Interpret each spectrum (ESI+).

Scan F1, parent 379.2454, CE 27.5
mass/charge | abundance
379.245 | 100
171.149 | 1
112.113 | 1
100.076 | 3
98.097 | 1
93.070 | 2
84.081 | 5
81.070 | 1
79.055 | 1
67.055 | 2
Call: Low-mass fragments fit 171.149 C9H19N2O+, 112.113 C7H14N+, 100.076 C5H10NO+, 98.097 C6H12N+, 93.070 C7H9+. No formula scored well. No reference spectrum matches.

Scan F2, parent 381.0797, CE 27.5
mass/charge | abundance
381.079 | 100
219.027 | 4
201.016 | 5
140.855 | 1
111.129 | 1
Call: Ion formula probably C15H18NaO10+. (p = 0.55).
Peak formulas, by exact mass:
- m/z 201.016 C9H6NaO4+
- m/z 219.027 C9H8NaO5+
- m/z 381.079 C15H18NaO10+ (precursor)

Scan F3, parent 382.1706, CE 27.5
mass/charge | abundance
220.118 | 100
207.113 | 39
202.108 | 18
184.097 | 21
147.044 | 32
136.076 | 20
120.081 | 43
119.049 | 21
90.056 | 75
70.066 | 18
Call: [M+H]+ of C15H27NO10; a weak lead is CC(C)(COC1OC(CO)C(O)C(O)C1O)C(O)C(=O)NCCC(=O)O or something close to it. (p = 0.65).
Chance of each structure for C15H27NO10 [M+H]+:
- CC(C)(COC1OC(CO)C(O)C(O)C1O)C(O)C(=O)NCCC(=O)O (0.10)
- other (0.90)
Peak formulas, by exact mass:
- m/z 70.066 C4H8N+
- m/z 90.056 C3H8NO2+
- m/z 119.049 C8H7O+
- m/z 120.081 C8H10N+
- m/z 136.076 C8H10NO+
- m/z 147.044 C9H7O2+
- m/z 184.097 C9H14NO3+
- m/z 202.108 C9H16NO4+
- m/z 220.118 C9H18NO5+

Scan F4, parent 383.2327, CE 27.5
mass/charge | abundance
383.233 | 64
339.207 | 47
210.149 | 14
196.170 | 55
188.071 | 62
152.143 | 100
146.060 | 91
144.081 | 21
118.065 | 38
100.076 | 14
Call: C23H31N2O3+; most likely C23H30N2O3 as [M+H]+. No structure assigned. (p = 0.89).
Peak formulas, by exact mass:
- m/z 100.076 C5H10NO+
- m/z 118.065 C8H8N+
- m/z 144.081 C10H10N+
- m/z 146.060 C9H8NO+
- m/z 152.143 C10H18N+
- m/z 188.071 C11H10NO2+
- m/z 196.170 C12H22NO+
- m/z 210.149 C12H20NO2+
- m/z 339.207 C21H27N2O2+ (loss of C2H4O)
- m/z 383.233 C23H31N2O3+ (precursor)

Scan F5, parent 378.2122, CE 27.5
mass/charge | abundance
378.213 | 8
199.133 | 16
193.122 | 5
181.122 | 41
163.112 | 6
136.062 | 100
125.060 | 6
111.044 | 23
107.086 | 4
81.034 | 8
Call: Low-mass fragments fit 163.112 C11H15O+, 136.062 C5H6N5+, 125.060 C7H9O2+, 111.044 C6H7O2+. No formula scored well. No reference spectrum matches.

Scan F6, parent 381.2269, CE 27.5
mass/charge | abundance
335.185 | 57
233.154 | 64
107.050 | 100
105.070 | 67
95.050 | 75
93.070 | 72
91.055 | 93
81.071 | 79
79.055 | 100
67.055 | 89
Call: Mass differences fit C2H6O to 335.185. Low-mass fragments fit 107.050 C7H7O+, 105.070 C8H9+, 95.050 C6H7O+, 93.070 C7H9+, 91.055 C7H7+. No formula scored well. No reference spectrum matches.

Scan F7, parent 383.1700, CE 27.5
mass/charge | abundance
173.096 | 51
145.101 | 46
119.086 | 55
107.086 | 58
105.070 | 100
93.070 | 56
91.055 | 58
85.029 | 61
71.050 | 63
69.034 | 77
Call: Low-mass fragments fit 173.096 C12H13O+, 145.101 C11H13+, 119.086 C9H11+, 107.086 C8H11+, 105.070 C8H9+, 93.070 C7H9+, 91.055 C7H7+. No formula scored well. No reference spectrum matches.

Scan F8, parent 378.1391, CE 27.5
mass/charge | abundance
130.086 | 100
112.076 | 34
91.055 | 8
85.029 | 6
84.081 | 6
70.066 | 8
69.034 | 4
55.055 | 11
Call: C15H24NO10+; most likely C15H23NO10 as [M+H]+. No structure assigned. (p = 0.85).
Peak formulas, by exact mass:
- m/z 55.055 C4H7+
- m/z 69.034 C4H5O+
- m/z 70.066 C4H8N+
- m/z 84.081 C5H10N+
- m/z 85.029 C4H5O2+
- m/z 91.055 C7H7+
- m/z 112.076 C6H10NO+
- m/z 130.086 C6H12NO2+

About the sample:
Study organism: Albizia julibrissin
Instrument: Q Exactive
Title: Reference metabolome of Albizia julibrissin, several tissues, redundant spectra removed
